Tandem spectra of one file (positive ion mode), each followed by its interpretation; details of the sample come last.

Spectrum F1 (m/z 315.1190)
Dominant [over 50%]:
149.061 [C9H9O2+ (piece *CCOC(=O)c1ccccc1)]
Minor [4 to 15%]:
96.074 105.035 [C7H5O+ benzoyl] 121.102 [C9H13+] 150.061 173.129 209.121 277.208 281.258 313.317
Annotation?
[M+H]+ of C18H18O5, probably Diethylene glycol dibenzoate, O=C(OCCOCCOC(=O)c1ccccc1)c1ccccc1. A better scan would help confirm this. Estimated probability 0.87. Retention 8.4 min.
Possible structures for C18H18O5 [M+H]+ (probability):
Diethylene glycol dibenzoate, O=C(OCCOCCOC(=O)c1ccccc1)c1ccccc1: 0.87
something else: 0.13

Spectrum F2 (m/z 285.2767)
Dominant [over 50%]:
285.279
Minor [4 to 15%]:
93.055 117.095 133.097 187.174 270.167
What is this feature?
The ion is C18H37O2+. A better scan would help confirm this. Retention 8.2 min.

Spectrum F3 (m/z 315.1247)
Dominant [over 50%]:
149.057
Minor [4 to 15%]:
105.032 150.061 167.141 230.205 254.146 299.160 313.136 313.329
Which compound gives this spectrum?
Ion formula probably C18H19O5+. A better scan would help confirm this. Much of the strong signal is not assigned to this ion. Retention 8.4 min.

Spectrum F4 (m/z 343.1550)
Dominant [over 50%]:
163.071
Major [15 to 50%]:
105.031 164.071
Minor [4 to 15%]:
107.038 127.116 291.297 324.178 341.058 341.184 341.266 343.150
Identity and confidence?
Ion formula probably C20H23O5+. A better scan would help confirm this. Much of the strong signal is not assigned to this ion. Retention 8.1 min.

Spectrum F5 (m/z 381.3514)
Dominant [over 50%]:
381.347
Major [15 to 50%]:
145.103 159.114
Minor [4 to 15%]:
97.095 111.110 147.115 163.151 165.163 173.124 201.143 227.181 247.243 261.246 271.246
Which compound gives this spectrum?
Ion formula probably C28H45+. A better scan would help confirm this. Retention 8.1 min.

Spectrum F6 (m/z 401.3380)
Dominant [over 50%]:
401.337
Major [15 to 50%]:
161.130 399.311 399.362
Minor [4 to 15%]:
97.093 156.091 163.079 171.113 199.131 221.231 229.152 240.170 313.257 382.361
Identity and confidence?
Ion formula probably C27H45O2+. A better scan would help confirm this. Retention 8.2 min.

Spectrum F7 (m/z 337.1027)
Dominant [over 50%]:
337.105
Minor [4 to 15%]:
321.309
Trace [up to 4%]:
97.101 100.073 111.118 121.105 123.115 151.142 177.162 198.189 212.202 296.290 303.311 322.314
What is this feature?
The ion is C18H18NaO5+. Another ion of the same compound would help confirm this. Retention 8.4 min.

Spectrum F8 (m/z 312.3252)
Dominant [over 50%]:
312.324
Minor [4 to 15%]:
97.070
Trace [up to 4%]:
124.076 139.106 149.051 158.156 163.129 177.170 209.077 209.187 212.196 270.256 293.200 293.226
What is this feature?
Ion formula probably C20H42NO+. A better scan would help confirm this. Retention 8.3 min.

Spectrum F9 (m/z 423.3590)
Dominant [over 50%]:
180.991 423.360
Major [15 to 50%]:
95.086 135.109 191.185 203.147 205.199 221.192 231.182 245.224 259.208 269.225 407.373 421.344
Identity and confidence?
Ion formula probably C30H47O+. A better scan would help confirm this. Much of the strong signal is not assigned to this ion. Retention 8.3 min.

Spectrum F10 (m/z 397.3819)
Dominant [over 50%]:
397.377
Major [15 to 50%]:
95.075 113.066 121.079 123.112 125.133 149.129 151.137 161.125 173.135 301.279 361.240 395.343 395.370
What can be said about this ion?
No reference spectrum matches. No confident formula. Small ions: 125.133 C9H17+. Retention 8.3 min.

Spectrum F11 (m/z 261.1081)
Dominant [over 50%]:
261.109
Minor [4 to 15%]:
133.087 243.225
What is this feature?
Ion formula probably C13H18NaO4+. Another ion of the same compound would help confirm this. Retention 8.3 min.

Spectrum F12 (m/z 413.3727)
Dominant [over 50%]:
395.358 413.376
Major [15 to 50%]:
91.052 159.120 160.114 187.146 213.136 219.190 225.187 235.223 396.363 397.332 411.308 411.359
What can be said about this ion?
Ion formula probably C29H49O+. A better scan would help confirm this. Much of the strong signal is not assigned to this ion. Retention 8.5 min.

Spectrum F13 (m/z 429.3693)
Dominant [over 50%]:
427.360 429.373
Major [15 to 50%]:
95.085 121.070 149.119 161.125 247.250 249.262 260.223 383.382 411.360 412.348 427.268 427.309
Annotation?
Ion formula probably C29H49O2+. A better scan would help confirm this. Much of the strong signal is not assigned to this ion. Retention 8.3 min.

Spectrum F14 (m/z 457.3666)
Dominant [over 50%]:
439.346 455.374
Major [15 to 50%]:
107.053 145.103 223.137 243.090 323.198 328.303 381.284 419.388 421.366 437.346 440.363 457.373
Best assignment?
Ion formula probably C30H49O3+. A better scan would help confirm this. Much of the strong signal is not assigned to this ion. Retention 8.1 min.

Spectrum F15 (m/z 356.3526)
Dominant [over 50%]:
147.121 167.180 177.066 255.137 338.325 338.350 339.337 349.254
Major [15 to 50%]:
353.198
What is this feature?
Ion formula probably C22H46NO2+. A better scan would help confirm this. Retention 8.4 min.

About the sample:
Source given for the study: environmental samples
Acquired on: maXis
This injection: treatment: cadaver decomposition; method: reverse phase C18, positive ESI, maXis II; material: soil swab near human cadaver; setting: semi-arid steppe facility
Study: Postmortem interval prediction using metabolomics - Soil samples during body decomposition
